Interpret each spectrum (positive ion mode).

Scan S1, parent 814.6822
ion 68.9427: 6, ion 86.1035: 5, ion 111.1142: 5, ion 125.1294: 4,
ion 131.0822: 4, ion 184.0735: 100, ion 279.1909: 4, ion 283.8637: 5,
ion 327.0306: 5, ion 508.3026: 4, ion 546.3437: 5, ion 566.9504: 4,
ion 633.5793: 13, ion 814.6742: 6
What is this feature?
Best ion formula, uncertain: C47H94N2O6P+. The selected precursor is its M+1 isotope peak. It comes off at 7.5 min.

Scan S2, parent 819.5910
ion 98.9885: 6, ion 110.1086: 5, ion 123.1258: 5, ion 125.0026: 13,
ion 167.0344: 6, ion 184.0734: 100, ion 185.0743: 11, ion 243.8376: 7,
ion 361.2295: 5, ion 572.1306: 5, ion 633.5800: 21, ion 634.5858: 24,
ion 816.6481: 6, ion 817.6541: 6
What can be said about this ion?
Best ion formula, uncertain: C44H85NO10P+. The selected precursor is its M+1 isotope peak. It comes off at 8.1 min.

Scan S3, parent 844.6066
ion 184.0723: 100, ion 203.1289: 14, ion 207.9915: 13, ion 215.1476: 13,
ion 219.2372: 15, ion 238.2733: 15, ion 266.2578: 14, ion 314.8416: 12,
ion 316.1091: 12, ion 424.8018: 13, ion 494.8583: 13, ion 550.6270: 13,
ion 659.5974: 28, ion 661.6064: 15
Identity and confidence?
Tentatively the lipid PS 40:2 (C46H86NO10P, [M+H]+). It comes off at 8.3 min.
Peaks: 184.0723 C5H15NO4P+ | 203.1289 C10H19O4+ | 207.9915 C9H5O4P+• | 316.1091 C17H19NO3P+ | 550.6270 C38H80N+ | 659.5974 C43H79O4+

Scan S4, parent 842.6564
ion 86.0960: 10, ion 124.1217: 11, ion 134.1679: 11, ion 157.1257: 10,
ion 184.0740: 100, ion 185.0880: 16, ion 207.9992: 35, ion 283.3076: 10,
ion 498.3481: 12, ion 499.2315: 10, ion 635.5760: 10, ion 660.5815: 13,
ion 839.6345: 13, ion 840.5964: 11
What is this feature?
Tentatively the lipid PC 40:2 (C48H92NO8P, [M+H]+). This scan alone may not settle the call. It comes off at 8.7 min.
Peaks: 86.0960 C5H12N+ | 184.0740 C5H15NO4P+ | 498.3481 C28H51O5P+• | 635.5760 C37H80O5P+

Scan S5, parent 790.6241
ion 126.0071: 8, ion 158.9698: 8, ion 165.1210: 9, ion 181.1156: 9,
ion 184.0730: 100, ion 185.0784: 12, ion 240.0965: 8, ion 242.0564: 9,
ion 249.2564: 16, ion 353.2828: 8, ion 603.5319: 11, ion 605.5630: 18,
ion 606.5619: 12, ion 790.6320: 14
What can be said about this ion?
Not annotated. It comes off at 8.9 min.

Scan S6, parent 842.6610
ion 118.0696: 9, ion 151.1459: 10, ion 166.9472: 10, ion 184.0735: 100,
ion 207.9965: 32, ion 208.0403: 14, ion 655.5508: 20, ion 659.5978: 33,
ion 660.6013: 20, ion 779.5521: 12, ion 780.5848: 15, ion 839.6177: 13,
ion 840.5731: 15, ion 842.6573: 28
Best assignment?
Likely formula C48H92NO8P ([M+H]+, ion C48H93NO8P+). Class: Glycerophospholipids. It comes off at 9.3 min.
Peaks: 184.0735 C5H15NO4P+ | 659.5978 C43H79O4+ | 660.6013 C39H83NO4P+ | 842.6573 C48H93NO8P+ precursor

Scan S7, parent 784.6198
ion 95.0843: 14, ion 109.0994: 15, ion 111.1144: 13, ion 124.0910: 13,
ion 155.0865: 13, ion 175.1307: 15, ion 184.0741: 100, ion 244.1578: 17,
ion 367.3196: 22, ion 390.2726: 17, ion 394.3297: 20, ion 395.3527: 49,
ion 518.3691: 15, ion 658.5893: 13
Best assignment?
Best ion formula, uncertain: C45H87NO7P+. Class: Glycerophospholipids. It comes off at 9.3 min.
Peaks: 155.0865 C12H11+ | 184.0741 C5H15NO4P+ | 367.3196 C23H43O3+ | 394.3297 C24H44NO3+ | 395.3527 C25H47O3+ | 658.5893 C39H81NO4P+

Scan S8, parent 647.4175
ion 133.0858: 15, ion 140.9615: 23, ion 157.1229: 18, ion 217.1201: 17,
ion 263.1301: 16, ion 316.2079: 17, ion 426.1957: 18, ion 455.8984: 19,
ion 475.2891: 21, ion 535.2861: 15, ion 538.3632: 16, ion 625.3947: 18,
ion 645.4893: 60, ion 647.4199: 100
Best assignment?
Small ions: 157.1229 C9H17O2+. It comes off at 10.1 min.

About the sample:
Organism or sample type: Mus musculus
Mass spectrometer: maXis
Study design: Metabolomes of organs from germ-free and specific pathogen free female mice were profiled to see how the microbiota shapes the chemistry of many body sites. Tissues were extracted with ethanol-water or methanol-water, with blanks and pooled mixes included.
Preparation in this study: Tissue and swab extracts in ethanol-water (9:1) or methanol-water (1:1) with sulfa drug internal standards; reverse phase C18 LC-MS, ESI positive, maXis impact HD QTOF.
Health: healthy
Method: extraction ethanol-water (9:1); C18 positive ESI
Extract: ethanol-water (9:1)
Sex: female
Genotype: specific pathogen free
Title: 3D Germ Free and Specific Pathogen Free Mice
Keywords: mouse
